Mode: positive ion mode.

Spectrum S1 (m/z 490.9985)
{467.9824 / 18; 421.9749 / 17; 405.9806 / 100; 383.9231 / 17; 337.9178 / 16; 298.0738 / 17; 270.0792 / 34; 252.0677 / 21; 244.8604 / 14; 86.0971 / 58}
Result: By mass alone: 86.0971 C5H12N+. Often a marker: 86.0971 (leucine or isoleucine immonium); isomers are possible. No confident formula. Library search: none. Eluted at 5.8 min.

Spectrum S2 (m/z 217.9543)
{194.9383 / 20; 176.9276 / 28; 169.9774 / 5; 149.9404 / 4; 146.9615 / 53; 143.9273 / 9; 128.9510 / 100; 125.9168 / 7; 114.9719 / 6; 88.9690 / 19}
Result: Likely inorganic or metal-containing ion. Eluted at 5.6 min.

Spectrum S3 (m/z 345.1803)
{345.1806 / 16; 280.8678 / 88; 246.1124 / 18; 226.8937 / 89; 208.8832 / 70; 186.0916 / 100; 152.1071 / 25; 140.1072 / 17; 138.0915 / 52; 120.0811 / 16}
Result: Ion C19H25N2O4+, likely [M+H]+ of C19H24N2O4; structure open. Some main peaks are unassigned, so the spectrum may be mixed. Eluted at 5.6 min.

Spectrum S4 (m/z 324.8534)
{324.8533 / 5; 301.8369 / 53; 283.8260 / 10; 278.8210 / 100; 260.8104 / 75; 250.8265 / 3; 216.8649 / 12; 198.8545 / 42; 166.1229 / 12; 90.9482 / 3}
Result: Likely inorganic or metal-containing ion. Eluted at 5.8 min.

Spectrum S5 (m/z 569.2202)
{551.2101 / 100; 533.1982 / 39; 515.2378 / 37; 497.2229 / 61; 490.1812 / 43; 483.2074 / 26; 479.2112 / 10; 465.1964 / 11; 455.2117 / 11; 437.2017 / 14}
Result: Losses from the precursor: H2O to 551.2101, 2 H2O to 533.1982. Candidate ion formulas, none certain: C22H37N2O15+ 0.56; C32H35ClN2NaO4+ 0.25. Under C22H37N2O15+: assigned ions: 551.2101 C22H35N2O14+, 533.1982 C22H33N2O13+, 497.2229 C21H37O13+, 483.2074 C20H35O13+, 479.2112 C21H35O12+, 465.1964 C20H33O12+, 455.2117 C19H35O12+, 437.2017 C19H33O11+. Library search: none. Eluted at 5.7 min.

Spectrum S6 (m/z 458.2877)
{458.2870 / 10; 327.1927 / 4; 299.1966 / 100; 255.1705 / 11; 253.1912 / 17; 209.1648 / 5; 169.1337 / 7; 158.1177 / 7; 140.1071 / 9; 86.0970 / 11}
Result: Ion C22H40N3O7+, likely [M+H]+ of C22H39N3O7; structure open. Class: Carboxylic acids and derivatives. Eluted at 5.5 min.
Peaks: 458.2870 C22H40N3O7+ precursor; 327.1927 C16H27N2O5+; 299.1966 C15H27N2O4+; 255.1705 C13H23N2O3+; 253.1912 C14H25N2O2+; 209.1648 C12H21N2O+; 169.1337 C9H17N2O+; 158.1177 C8H16NO2+; 140.1071 C8H14NO+; 86.0970 C5H12N+

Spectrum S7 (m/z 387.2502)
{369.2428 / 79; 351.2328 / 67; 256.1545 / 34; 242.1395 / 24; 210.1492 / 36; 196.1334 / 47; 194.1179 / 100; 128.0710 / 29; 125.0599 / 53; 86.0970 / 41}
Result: By mass alone: 128.0710 C6H10NO2+, 125.0599 C7H9O2+, 86.0970 C5H12N+. Often a marker: 86.0970 (leucine or isoleucine immonium); isomers are possible. No confident formula. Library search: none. Eluted at 5.6 min.

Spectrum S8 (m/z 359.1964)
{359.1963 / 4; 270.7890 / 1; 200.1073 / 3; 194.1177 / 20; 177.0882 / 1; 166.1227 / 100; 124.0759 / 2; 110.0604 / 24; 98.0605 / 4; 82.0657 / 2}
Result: Candidate ion formulas, none certain: C20H27N2O4+ 0.86. If right, neutral C20H26N2O4, [M+H]+. Under C20H27N2O4+: main product ions: 194.1177 C11H16NO2+, 166.1227 C10H16NO+, 110.0604 C6H8NO+, 98.0605 C5H8NO+. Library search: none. Eluted at 5.5 min.

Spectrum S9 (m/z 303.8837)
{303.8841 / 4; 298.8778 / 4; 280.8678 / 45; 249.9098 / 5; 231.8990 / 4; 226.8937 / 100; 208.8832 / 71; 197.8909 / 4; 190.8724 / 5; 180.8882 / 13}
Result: Likely inorganic or metal-containing ion. Eluted at 5.6 min.

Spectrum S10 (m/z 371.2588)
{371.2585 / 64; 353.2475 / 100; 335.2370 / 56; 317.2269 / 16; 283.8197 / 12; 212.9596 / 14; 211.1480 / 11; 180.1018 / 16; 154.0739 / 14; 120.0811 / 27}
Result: Losses from the precursor: H2O to 353.2475, 2 H2O to 335.2370, 3 H2O to 317.2269. Candidate ion formulas, none certain: C24H35O3+ 0.92. Under C24H35O3+: peaks explained: 353.2475 C24H33O2+, 335.2370 C24H31O+, 317.2269 C24H29+, 211.1480 C16H19+. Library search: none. Eluted at 5.5 min.

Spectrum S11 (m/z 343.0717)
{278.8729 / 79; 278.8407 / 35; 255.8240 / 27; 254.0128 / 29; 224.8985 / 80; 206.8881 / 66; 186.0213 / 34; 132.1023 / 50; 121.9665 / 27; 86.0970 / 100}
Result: By mass alone: 132.1023 C6H14NO2+, 86.0970 C5H12N+. Often a marker: 86.0970 (leucine or isoleucine immonium); isomers are possible. No confident formula. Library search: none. Eluted at 5.8 min.

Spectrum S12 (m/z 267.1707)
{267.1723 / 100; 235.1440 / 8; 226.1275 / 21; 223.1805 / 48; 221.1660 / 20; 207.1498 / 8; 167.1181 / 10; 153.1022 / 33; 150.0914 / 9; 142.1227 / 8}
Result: Losses from the precursor: CH4O to 235.1440, CO2 to 223.1805, CH2O2 to 221.1660, C2H4O2 to 207.1498. By mass alone: 167.1181 C9H15N2O+, 153.1022 C8H13N2O+, 150.0914 C9H12NO+, 142.1227 C8H16NO+. No confident formula. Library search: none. Eluted at 5.9 min.

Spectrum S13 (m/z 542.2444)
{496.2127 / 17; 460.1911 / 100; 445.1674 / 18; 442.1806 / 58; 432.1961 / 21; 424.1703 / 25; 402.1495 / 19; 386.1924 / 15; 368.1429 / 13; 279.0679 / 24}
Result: Candidate ion formulas, none certain: C35H32N3O3+ 0.12. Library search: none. Eluted at 5.5 min.

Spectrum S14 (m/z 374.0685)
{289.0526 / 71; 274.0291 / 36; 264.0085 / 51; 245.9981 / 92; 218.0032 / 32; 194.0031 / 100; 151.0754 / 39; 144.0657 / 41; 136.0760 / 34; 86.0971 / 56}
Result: Reads as iron adduct ion (FeC17H20NO5+). Eluted at 5.8 min.

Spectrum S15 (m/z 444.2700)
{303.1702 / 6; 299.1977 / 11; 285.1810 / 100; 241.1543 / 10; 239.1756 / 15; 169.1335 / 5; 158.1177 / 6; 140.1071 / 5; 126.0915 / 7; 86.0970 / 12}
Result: Ion C21H38N3O7+, likely [M+H]+ of C21H37N3O7; structure open. Eluted at 5.5 min.
Peaks: 299.1977 C15H27N2O4+; 285.1810 C14H25N2O4+; 241.1543 C12H21N2O3+; 239.1756 C13H23N2O2+; 169.1335 C9H17N2O+; 158.1177 C8H16NO2+; 140.1071 C8H14NO+; 126.0915 C7H12NO+; 86.0970 C5H12N+

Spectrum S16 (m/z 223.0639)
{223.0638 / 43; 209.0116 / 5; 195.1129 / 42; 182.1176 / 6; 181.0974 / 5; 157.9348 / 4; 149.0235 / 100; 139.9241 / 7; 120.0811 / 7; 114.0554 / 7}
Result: By mass alone: 120.0811 C8H10N+. No confident formula. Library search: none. Eluted at 5.6 min.

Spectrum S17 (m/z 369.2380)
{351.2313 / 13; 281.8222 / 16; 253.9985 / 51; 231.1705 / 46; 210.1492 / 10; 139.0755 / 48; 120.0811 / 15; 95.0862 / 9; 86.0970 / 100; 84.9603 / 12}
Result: By mass alone: 120.0811 C8H10N+, 95.0862 C7H11+, 86.0970 C5H12N+. Often a marker: 120.0811 (phenylalanine immonium), 86.0970 (leucine or isoleucine immonium); isomers are possible. No confident formula. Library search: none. Eluted at 5.6 min.

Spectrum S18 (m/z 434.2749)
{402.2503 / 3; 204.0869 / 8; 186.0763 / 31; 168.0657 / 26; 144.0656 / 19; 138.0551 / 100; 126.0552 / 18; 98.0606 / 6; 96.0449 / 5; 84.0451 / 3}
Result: By mass alone: 168.0657 C8H10NO3+, 144.0656 C6H10NO3+, 138.0551 C7H8NO2+, 126.0552 C6H8NO2+, 98.0606 C5H8NO+. No confident formula. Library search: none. Eluted at 5.7 min.

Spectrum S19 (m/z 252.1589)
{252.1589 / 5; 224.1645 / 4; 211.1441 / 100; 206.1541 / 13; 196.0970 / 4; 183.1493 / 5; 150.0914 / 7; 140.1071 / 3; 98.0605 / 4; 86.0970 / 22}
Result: Best ion formula, uncertain: C14H22NO3+. This scan alone may not settle the call. Some main peaks are unassigned, so the spectrum may be mixed. Eluted at 6.0 min.

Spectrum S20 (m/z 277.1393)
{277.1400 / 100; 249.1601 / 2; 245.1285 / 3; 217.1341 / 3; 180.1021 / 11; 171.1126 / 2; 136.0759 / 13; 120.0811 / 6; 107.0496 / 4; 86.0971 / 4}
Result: Best ion formula, uncertain: C11H21N2O6+. The call may need more than this one scan. Eluted at 5.8 min.
Peaks: 277.1400 C11H21N2O6+ precursor; 180.1021 C10H14NO2+; 171.1126 C8H15N2O2+; 136.0759 C8H10NO+; 120.0811 C8H10N+; 107.0496 C7H7O+; 86.0971 C5H12N+

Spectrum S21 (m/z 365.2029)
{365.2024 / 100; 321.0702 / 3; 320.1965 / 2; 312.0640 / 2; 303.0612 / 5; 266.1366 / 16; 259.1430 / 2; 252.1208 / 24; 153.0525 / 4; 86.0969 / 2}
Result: By mass alone: 86.0969 C5H12N+. No confident formula. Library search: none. Eluted at 5.9 min.

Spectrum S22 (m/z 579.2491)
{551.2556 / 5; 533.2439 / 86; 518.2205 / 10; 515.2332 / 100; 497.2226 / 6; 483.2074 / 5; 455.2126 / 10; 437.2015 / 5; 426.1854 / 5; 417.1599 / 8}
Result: Losses from the precursor: CH2O2 to 533.2439, CH2O2 + H2O to 515.2332. Candidate ion formulas, none certain: C21H40N4NaO13+ 0.20. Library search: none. Eluted at 5.7 min.

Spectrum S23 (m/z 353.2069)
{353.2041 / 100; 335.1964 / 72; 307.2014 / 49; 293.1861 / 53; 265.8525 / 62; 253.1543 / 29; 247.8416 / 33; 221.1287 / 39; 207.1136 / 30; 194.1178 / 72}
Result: Losses from the precursor: H2O to 335.1964, CH2O2 to 307.2014, C2H4O2 to 293.1861. No confident formula. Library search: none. Eluted at 5.8 min.

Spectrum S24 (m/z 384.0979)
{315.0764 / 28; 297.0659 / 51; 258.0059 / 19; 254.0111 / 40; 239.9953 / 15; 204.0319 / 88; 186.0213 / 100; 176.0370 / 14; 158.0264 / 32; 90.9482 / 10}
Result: Reads as iron adduct ion (FeC15H24N2O6+). Eluted at 5.7 min.

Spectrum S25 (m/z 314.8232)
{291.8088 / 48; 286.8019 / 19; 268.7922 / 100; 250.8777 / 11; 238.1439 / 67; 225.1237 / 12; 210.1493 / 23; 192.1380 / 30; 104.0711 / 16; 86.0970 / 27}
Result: Likely inorganic or metal-containing ion. This scan alone may not settle the call. Eluted at 5.7 min.

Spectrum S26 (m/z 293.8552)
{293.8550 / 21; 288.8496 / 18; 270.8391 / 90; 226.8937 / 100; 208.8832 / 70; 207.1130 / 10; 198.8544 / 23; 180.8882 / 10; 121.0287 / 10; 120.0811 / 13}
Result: Likely inorganic or metal-containing ion. Eluted at 5.6 min.

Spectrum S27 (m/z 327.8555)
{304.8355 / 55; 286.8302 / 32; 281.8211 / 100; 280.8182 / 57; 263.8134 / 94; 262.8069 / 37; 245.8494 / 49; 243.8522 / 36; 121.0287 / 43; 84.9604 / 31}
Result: Likely inorganic or metal-containing ion. Eluted at 5.6 min.

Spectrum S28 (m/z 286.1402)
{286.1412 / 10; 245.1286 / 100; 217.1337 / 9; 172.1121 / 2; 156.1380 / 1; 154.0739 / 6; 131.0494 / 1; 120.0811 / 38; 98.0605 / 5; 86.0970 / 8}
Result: Best ion formula, uncertain: C15H21NNaO3+. Another ion of the same compound would help confirm this. Some main peaks are unassigned, so the spectrum may be mixed. Eluted at 5.7 min.

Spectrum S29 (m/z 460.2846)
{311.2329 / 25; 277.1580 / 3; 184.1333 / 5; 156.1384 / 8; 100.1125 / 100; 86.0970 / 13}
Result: Ion C22H42N3O5S+, likely [M+H]+ of C22H41N3O5S; structure open. Eluted at 5.9 min.
Peaks: 311.2329 C17H31N2O3+; 184.1333 C10H18NO2+; 156.1384 C9H18NO+; 100.1125 C6H14N+; 86.0970 C5H12N+

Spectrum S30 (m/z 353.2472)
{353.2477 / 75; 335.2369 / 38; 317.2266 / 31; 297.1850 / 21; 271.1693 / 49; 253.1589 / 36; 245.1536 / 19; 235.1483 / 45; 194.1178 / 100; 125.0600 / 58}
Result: The ion is C24H33O2+. This scan alone may not settle the call. Eluted at 5.5 min.
Peaks: 353.2477 C24H33O2+ precursor; 335.2369 C24H31O+; 317.2266 C24H29+; 297.1850 C20H25O2+; 271.1693 C18H23O2+; 253.1589 C18H21O+; 245.1536 C16H21O2+; 235.1483 C18H19+; 125.0600 C7H9O2+

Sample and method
Sample origin: Alteromonas
Acquired on: Q Exactive
Method: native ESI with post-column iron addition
Medium: iron-supplemented medium
Genotype: wild type
Extract: PPL SPE, acidified to pH 2
Title: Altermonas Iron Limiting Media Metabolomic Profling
